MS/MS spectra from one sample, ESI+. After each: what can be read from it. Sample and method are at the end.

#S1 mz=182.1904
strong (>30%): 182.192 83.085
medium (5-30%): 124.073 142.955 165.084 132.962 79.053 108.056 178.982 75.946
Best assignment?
The ion is C12H24N+. RT = 5.4 min

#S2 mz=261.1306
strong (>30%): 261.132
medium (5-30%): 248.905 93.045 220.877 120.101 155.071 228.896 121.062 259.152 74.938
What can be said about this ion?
Unknown. RT = 5.5 min

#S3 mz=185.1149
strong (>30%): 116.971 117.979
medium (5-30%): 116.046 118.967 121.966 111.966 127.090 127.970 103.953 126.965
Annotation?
Reads as inorganic or metal-containing ion. Estimated probability 0.80. RT = 5.9 min

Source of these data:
Listed for the study as a whole: Mus musculus, Trypanosoma cruzi
Mass spectrometer: maXis
Dataset: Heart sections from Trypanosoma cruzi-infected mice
